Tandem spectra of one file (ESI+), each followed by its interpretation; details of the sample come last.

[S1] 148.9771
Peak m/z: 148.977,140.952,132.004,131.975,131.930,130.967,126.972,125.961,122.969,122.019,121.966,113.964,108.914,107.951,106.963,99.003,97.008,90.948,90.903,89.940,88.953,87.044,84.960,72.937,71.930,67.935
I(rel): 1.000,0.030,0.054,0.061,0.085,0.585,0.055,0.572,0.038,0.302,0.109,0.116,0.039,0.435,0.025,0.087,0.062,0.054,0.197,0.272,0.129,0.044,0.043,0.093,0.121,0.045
Reads as inorganic or metal-containing ion. (p = 0.80). Elutes at 8.6 min.

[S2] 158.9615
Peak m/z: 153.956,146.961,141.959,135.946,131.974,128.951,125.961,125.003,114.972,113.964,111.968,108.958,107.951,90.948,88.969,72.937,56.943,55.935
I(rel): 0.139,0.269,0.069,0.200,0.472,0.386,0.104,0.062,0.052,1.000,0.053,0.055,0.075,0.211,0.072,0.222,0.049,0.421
Reads as inorganic or metal-containing ion. (p = 0.80). Elutes at 8.6 min.

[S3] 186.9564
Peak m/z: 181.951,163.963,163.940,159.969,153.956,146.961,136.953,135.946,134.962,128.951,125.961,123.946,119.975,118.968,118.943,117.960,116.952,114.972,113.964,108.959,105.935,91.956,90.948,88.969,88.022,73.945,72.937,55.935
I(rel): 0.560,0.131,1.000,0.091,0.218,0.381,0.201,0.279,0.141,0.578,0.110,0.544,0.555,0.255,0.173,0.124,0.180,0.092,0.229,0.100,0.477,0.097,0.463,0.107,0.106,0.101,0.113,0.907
Reads as inorganic or metal-containing ion. (p = 0.80). Elutes at 8.6 min.

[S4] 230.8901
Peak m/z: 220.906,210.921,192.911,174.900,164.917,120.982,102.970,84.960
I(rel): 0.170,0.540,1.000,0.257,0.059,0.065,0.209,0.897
Reads as inorganic or metal-containing ion. (p = 0.80). Elutes at 8.5 min.

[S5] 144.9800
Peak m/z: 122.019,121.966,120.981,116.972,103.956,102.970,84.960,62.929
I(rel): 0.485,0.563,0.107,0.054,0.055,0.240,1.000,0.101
Reads as inorganic or metal-containing ion. (p = 0.80). Elutes at 8.6 min.

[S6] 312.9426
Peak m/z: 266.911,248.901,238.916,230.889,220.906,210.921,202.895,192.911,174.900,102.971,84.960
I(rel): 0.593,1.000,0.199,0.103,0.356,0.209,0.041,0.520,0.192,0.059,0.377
Reads as inorganic or metal-containing ion. (p = 0.80). Elutes at 8.6 min.

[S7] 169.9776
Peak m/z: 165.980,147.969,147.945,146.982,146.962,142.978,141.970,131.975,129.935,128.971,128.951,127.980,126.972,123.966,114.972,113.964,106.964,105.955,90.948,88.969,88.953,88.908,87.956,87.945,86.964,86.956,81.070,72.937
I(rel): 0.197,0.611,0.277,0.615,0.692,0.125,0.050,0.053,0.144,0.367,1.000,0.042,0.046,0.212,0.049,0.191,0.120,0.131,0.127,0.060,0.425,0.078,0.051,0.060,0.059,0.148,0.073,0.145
Reads as inorganic or metal-containing ion. (p = 0.80). Elutes at 8.6 min.

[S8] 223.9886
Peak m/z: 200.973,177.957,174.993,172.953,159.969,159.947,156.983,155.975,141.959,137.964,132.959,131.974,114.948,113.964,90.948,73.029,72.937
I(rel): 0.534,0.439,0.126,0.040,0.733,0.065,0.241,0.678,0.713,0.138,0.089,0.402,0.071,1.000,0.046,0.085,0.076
Reads as inorganic or metal-containing ion. (p = 0.80). Elutes at 8.6 min.

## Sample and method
Mass spectrometer: Q Exactive
Preparation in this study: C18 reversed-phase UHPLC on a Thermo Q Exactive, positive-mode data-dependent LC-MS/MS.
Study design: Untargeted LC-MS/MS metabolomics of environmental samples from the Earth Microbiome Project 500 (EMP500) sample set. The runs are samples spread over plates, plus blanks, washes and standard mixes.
Sample: method: C18 reversed-phase UHPLC, Q Exactive, positive mode; material: standard mix; run type: standard
Dataset: EMP 500 Metabolomics
